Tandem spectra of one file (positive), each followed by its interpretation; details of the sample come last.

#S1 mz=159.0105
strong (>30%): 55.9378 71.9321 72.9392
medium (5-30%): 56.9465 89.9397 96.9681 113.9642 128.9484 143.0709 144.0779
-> Reads as inorganic or metal-containing ion. RT 536 s.

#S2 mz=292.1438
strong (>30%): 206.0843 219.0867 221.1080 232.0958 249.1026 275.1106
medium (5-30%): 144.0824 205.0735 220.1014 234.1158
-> Likely formula C18H17N3O ([M+H]+, ion C18H18N3O+). RT 531 s.
Peak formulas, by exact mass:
- 249.1026 C16H13N2O+ loss of C2H5N
- 234.1158 C16H14N2+•
- 221.1080 C15H13N2+ loss of C3H5NO
- 220.1014 C15H12N2+•
- 206.0843 C14H10N2+•

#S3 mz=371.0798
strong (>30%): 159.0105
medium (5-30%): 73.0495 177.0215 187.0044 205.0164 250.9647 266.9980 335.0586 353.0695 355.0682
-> Probably not a sample metabolite as such: iron adduct ion, FeC18H21NO4+. RT 539 s.

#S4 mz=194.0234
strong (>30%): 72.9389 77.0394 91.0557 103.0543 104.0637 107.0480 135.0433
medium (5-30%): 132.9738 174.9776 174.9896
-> No formula scored well. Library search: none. RT 539 s.

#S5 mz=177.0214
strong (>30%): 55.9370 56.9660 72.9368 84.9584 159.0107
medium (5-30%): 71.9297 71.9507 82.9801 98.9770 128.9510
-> Losses from the precursor: H2O to 159.0107. No formula scored well. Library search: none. RT 535 s.

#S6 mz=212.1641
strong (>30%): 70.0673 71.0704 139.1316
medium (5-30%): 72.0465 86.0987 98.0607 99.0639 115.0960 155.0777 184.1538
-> Best ion formula, uncertain: C12H22NO2+. Much of the strong signal is not assigned to this ion. RT 535 s.

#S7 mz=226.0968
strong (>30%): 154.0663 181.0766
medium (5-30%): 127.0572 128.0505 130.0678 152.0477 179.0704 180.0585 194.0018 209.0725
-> Likely formula C13H11N3O ([M+H]+, ion C13H12N3O+). RT 529 s.
Peak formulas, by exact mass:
- 209.0725 C13H9N2O+ loss of NH3
- 181.0766 C12H9N2+ loss of CH3NO
- 154.0663 C11H8N+ loss of C2H4N2O
- 128.0505 C9H6N+ loss of C4H6N2O
Chance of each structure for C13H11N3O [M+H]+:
- 0.36 2-(9H-pyrido[3,4-b]indol-1-yl)acetamide, NC(=O)Cc1nccc2c1[nH]c1ccccc12
- 0.05 NC(=O)C1=CC=CC2=Nc3ccccc3NC12 (in silico)
- 0.59 other

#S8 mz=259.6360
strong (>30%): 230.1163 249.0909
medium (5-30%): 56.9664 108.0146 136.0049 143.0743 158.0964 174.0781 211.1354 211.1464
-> No formula scored well. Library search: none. RT 535 s.

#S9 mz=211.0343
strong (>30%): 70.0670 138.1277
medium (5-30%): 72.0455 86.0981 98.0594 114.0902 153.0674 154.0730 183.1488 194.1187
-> Small ions: 72.0455 C3H6NO+. No formula scored well. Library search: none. RT 539 s.

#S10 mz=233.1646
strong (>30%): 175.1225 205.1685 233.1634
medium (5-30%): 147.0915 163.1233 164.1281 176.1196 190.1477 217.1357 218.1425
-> Likely formula C14H20N2O ([M+H]+, ion C14H21N2O+). This scan alone may not settle the call. RT 531 s.
Peak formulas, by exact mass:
- 233.1634 C14H21N2O+ precursor
- 218.1425 C13H18N2O+•
- 190.1477 C12H18N2+•
- 176.1196 C12H16O+•
- 175.1225 C11H15N2+ loss of C3H6O
- 163.1233 C10H15N2+ loss of C4H6O
- 147.0915 C9H11N2+ loss of C5H10O

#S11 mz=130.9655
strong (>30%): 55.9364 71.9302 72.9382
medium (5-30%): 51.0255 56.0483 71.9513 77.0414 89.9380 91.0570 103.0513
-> Reads as inorganic or metal-containing ion. RT 526 s.

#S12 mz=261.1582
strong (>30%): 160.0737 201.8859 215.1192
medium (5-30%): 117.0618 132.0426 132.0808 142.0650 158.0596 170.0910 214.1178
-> Small ions: 142.0650 C10H8N+, 132.0808 C9H10N+. No formula scored well. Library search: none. RT 530 s.

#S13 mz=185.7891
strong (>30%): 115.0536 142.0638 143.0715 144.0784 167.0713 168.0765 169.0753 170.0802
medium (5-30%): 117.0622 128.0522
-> No formula scored well. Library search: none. RT 538 s.

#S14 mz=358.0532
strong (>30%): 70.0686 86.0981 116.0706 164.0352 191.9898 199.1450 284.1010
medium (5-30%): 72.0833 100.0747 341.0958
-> Small ions: 116.0706 C5H10NO2+. No formula scored well. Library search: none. RT 539 s.

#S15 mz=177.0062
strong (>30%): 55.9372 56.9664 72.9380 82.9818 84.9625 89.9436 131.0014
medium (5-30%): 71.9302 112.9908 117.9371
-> Reads as inorganic or metal-containing ion. RT 529 s.

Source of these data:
Source given for the study: vinegar
MS platform: Agilent 5977B,  TripleTOF5600
Material: commercial vinegar
Project: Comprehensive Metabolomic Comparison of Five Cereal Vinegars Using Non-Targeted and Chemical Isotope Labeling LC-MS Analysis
Keywords: GC-MS, LC-MS
Accession: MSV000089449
